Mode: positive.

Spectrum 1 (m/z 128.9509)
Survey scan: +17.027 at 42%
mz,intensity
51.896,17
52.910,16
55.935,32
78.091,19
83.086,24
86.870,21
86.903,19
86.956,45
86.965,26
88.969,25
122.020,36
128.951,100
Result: Reads as inorganic or metal-containing ion. Confidence 0.80. RT = 499 s Energy setting: 20.

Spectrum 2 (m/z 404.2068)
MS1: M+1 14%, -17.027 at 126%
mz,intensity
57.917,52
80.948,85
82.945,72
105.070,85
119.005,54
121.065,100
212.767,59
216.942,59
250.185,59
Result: The ion is C22H30NO6+. This ion alone may not settle the call. Some main peaks are unassigned, so the spectrum may be mixed. RT = 526 s Energy setting: 20.

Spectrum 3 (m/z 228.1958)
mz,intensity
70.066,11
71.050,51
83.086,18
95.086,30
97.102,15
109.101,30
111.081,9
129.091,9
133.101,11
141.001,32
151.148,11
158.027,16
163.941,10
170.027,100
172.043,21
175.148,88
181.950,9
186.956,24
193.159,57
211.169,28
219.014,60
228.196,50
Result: The ion is C13H26NO2+. Confidence 0.99. The spectrum may be mixed. RT = 503 s Energy setting: 20.
Peak assignments: 70.066 C4H8N+ | 71.050 C4H7O+ | 83.086 C6H11+ | 95.086 C7H11+ | 97.102 C7H13+ | 109.101 C8H13+ | 111.081 C7H11O+ | 129.091 C7H13O2+ loss of C6H13N | 133.101 C10H13+ loss of C3H13NO2 | 151.148 C11H19+ loss of C2H7NO2 | 175.148 C13H19+ loss of 2 H2O + NH3 | 193.159 C13H21O+ loss of H2O + NH3 | 211.169 C13H23O2+ loss of NH3 | 228.196 C13H26NO2+ precursor

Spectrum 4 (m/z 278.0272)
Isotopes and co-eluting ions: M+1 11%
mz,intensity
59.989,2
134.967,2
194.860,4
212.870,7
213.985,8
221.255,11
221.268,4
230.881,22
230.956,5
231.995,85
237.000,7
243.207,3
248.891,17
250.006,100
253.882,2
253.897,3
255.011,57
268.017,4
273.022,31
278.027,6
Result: Reads as metal adduct ion. Confidence 0.59. RT = 517 s Energy setting: 20.

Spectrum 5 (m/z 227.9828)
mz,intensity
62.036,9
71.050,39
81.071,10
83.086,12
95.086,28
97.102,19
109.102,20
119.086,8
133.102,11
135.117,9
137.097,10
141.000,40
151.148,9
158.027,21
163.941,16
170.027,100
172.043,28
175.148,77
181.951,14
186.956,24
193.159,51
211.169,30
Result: Unassigned. The spectrum may be mixed. RT = 512 s Energy setting: 20.

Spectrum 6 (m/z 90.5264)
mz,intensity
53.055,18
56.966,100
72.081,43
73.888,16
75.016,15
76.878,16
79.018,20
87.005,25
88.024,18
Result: Not annotated. RT = 526 s Energy setting: 20.

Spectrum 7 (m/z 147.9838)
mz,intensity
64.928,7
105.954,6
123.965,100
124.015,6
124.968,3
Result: Reads as inorganic or metal-containing ion. Confidence 0.80. RT = 516 s Energy setting: 20.

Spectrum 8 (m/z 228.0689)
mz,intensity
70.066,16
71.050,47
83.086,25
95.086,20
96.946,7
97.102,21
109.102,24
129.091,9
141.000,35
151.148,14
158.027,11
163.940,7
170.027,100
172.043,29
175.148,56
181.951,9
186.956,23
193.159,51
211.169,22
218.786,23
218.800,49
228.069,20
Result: Ion formula probably C10H14NO3S+. This ion alone may not settle the call. Confidence 0.79. The spectrum may be mixed. RT = 503 s Energy setting: 20.
Peak assignments: 70.066 C4H8N+ | 71.050 C4H7O+ | 83.086 C6H11+ | 95.086 C7H11+ | 97.102 C7H13+ | 109.102 C8H13+ | 129.091 C7H13O2+ loss of C3HNOS | 141.000 C6H5O2S+ loss of C4H9NO | 158.027 C6H8NO2S+ loss of C4H6O | 170.027 C7H8NO2S+ loss of C3H6O | 172.043 C7H10NO2S+ loss of C3H4O | 228.069 C10H14NO3S+ precursor

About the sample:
Acquired on: Thermo Q Exactive HF hybrid Orbitrap
Run type: pooled QC
Sample: material: Phytoplankton
Study: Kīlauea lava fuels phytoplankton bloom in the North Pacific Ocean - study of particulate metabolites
